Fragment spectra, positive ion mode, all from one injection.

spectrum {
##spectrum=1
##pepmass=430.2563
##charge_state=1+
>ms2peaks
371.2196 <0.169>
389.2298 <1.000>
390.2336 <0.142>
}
Ion formula probably C23H37NNaO5+. This ion alone may not settle the call. (p = 0.74). It comes off at 3.3 min.
Peak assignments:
  389.2298: C21H34NaO5+ (C2H3N lost)
  371.2196: C21H32NaO4+ (C2H5NO lost)

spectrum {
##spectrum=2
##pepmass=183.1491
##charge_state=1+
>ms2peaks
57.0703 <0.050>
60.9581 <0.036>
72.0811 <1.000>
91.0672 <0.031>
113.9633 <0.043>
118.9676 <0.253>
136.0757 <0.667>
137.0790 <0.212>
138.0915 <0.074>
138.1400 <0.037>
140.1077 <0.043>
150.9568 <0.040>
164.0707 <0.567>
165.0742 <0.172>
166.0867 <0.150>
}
The ion is C10H19N2O+. Much of the strong signal is not assigned to this ion. It comes off at 3.4 min.

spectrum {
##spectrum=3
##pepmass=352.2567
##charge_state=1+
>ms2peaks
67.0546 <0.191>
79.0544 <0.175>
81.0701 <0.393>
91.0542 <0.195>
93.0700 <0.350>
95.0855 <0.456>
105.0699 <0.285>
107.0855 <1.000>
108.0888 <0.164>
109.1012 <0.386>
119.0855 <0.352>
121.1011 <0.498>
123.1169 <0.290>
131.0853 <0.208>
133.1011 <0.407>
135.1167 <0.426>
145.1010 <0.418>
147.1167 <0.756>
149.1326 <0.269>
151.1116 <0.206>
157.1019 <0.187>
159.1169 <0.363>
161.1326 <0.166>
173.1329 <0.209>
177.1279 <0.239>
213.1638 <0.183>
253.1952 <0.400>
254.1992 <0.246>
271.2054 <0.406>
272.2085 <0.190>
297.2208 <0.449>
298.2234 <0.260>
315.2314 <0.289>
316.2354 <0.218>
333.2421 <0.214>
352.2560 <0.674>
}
Neutral losses: 2 H2O to 316.2354. Low-mass fragments fit 151.1116 C10H15O+, 149.1326 C11H17+, 147.1167 C11H15+, 145.1010 C11H13+, 135.1167 C10H15+, 133.1011 C10H13+, 131.0853 C10H11+, 123.1169 C9H15+, 121.1011 C9H13+, 119.0855 C9H11+, 109.1012 C8H13+, 107.0855 C8H11+, 105.0699 C8H9+, 95.0855 C7H11+, 93.0700 C7H9+, 91.0542 C7H7+, 81.0701 C6H9+, 79.0544 C6H7+, 67.0546 C5H7+. Often a marker: 91.0542 (benzyl or tropylium); isomers are possible. It comes off at 3.4 min.

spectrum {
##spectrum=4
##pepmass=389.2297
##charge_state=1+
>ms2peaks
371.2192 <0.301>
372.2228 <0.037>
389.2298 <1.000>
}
Tentatively Arbaprostil, CCCCCC(C)(O)C=CC1C(O)CC(=O)C1CC=CCCCC(=O)O (C21H34O5, [M+Na]+). (p = 0.65). It comes off at 3.4 min.
Possible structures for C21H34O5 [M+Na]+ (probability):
  Arbaprostil, CCCCCC(C)(O)C=CC1C(O)CC(=O)C1CC=CCCCC(=O)O: 65%
  Prostaglandin E2 methyl ester, CCCCCC(O)C=CC1C(O)CC(=O)C1CC=CCCCC(=O)OC: 4%
  CCCCCC(O)C=CC1C(CCCCCCC(=O)O)=C(C=O)CC1O: 3%
  none of these: 28%
Peak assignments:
  389.2298: C21H34NaO5+ (precursor)
  371.2192: C21H32NaO4+ (H2O lost)

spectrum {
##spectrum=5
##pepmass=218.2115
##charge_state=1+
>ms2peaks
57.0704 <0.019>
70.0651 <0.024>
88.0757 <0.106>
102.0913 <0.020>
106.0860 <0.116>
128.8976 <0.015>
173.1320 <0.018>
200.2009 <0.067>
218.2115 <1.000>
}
Tentatively 2-[2-hydroxyethyl(octyl)amino]ethanol, CCCCCCCCN(CCO)CCO (C12H27NO2, [M+H]+). (p = 0.58). It comes off at 3.4 min.
Possible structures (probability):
  2-[2-hydroxyethyl(octyl)amino]ethanol, CCCCCCCCN(CCO)CCO as [M+H]+: 58%
  Dodecanoic acid, CCCCCCCCCCCC(=O)O as [M+NH4]+: 7%
  none of these: 35%
Peak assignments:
  218.2115: C12H28NO2+ (precursor)
  200.2009: C12H26NO+ (H2O lost)
  106.0860: C4H12NO2+ (C8H16 lost)
  102.0913: C5H12NO+ (C7H16O lost)
  88.0757: C4H10NO+ (C8H18O lost)
  70.0651: C4H8N+ (C8H20O2 lost)
  57.0704: C4H9+ (C8H19NO2 lost)

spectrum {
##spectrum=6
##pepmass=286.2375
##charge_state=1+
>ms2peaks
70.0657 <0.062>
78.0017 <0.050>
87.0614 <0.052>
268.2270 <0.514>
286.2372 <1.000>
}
Ion C16H32NO3+, likely [M+H]+ of C16H31NO3; structure open. (p = 0.71). It comes off at 3.4 min.
Peak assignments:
  286.2372: C16H32NO3+ (precursor)
  268.2270: C16H30NO2+ (H2O lost)
  70.0657: C4H8N+

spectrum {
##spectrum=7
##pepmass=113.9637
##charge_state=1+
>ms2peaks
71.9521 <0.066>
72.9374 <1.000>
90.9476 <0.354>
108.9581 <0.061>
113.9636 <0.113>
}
Likely inorganic or metal-containing ion. (p = 0.80). It comes off at 3.4 min.

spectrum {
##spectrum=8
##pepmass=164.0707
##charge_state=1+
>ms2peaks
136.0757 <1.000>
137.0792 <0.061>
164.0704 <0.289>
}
The ion is C9H10NO2+. A better scan would help confirm this. (p = 0.96). It comes off at 3.5 min.
Possible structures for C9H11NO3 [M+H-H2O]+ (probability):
  Tyrosine, NC(Cc1ccc(O)cc1)C(=O)O: 13%
  2-(2-imino-6-oxocyclohexylidene)propanoic acid, CC(C(=O)O)=C1C(=N)CCCC1=O: 5%
  CC(=O)c1c(CO)cnc(C)c1O: 4%
  3-Hydroxyphenylalanine, NC(Cc1cccc(O)c1)C(=O)O: 3%
  none of these: 75%
Peak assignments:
  164.0704: C9H10NO2+ (precursor)
  136.0757: C8H10NO+ (CO lost)

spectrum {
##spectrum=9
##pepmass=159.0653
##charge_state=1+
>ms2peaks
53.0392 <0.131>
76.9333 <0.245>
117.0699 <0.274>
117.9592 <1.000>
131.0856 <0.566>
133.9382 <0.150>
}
Ion formula probably C7H11O4+. A better scan would help confirm this. It comes off at 3.5 min.

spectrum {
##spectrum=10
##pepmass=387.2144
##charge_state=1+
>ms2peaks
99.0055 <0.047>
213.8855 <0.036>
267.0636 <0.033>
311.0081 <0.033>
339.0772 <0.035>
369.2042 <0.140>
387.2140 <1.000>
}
Ion formula probably C21H32NaO5+. (p = 0.86). It comes off at 3.5 min.
Peak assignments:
  387.2140: C21H32NaO5+ (precursor)
  369.2042: C21H30NaO4+ (H2O lost)
  99.0055: C2H4NaO3+

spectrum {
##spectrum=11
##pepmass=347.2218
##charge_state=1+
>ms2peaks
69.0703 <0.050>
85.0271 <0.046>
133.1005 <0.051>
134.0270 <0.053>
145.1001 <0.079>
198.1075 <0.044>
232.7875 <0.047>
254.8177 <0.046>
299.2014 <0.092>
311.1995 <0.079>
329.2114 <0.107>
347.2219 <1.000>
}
The ion is C21H31O4+. (p = 1.00). It comes off at 3.5 min.
Possible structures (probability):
  Tetrahydrocortisone, CC12CCC(O)CC1CCC1C2C(=O)CC2(C)C1CCC2(O)C(=O)CO as [M+H-H2O]+: 30%
  Lineolon, CC(=O)C1CCC2(O)C3(O)CC=C4CC(O)CCC4(C)C3CC(O)C12C as [M+H-H2O]+: 12%
  C=C1CCC2C(C)(CCC3(C)OCC23C)C1CC=C1C(=O)OCC1O as [M+H]+: 3%
  none of these: 55%
Peak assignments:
  347.2219: C21H31O4+ (precursor)
  329.2114: C21H29O3+ (H2O lost)
  311.1995: C21H27O2+ (2 H2O lost)
  299.2014: C20H27O2+ (CH4O2 lost)
  133.1005: C10H13+
  69.0703: C5H9+

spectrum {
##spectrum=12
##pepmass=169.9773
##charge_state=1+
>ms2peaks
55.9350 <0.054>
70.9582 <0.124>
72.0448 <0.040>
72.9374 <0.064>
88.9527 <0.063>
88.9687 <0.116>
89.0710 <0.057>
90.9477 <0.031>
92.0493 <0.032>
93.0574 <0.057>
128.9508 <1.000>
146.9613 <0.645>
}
Likely inorganic or metal-containing ion. (p = 0.80). It comes off at 3.6 min.

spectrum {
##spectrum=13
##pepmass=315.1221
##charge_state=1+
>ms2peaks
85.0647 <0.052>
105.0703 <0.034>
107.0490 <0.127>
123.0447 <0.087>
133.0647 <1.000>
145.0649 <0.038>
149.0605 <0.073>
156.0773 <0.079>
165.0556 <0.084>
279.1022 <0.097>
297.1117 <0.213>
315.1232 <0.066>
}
[M+H]+ of C18H18O5; a weak lead is 6-Hydroxyenterolactone, O=C1OCC(Cc2cccc(O)c2)C1Cc1cc(O)ccc1O or something close to it. (p = 0.52). It comes off at 3.6 min.
Possible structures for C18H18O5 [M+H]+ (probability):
  5-Hydroxyenterolactone, O=C1OCC(Cc2cccc(O)c2)C1Cc1cc(O)cc(O)c1: 26%
  4'-Hydroxyenterolactone, O=C1OCC(Cc2ccc(O)c(O)c2)C1Cc1cccc(O)c1: 10%
  4-Hydroxyenterolactone, O=C1OCC(Cc2cccc(O)c2)C1Cc1ccc(O)c(O)c1: 8%
  6'-Hydroxyenterolactone, O=C1OCC(Cc2cc(O)ccc2O)C1Cc1cccc(O)c1: 4%
  6-Hydroxyenterolactone, O=C1OCC(Cc2cccc(O)c2)C1Cc1cc(O)ccc1O: 4%
  none of these: 48%
Peak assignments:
  315.1232: C18H19O5+ (precursor)
  297.1117: C18H17O4+ (H2O lost)
  279.1022: C18H15O3+ (2 H2O lost)
  149.0605: C9H9O2+ (C9H10O3 lost)
  133.0647: C9H9O+ (C9H10O4 lost)
  123.0447: C7H7O2+ (C11H12O3 lost)
  107.0490: C7H7O+
  85.0647: C5H9O+

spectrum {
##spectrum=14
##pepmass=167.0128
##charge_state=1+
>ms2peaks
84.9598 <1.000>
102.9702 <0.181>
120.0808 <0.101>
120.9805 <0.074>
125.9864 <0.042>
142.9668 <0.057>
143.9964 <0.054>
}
Probably not a sample metabolite as such: calcium adduct ion, CaC5H7N2O2+. (p = 0.86). It comes off at 3.6 min.

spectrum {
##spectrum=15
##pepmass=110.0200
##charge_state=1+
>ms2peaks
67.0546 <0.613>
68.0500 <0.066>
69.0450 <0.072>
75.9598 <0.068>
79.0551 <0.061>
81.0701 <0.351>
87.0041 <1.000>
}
Probably not a sample metabolite as such: magnesium adduct ion, MgC2H4N3O+. A better scan would help confirm this. (p = 0.90). It comes off at 3.7 min.

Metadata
Organism or sample type: Rattus
MS platform: Q Exactive
Preparation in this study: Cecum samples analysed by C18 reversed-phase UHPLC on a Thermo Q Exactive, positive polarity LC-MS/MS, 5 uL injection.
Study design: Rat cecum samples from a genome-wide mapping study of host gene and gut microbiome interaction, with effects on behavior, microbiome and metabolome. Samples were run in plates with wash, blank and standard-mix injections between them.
Material: cecum
Method: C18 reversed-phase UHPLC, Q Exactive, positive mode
Study: SEED - Rat Cecum
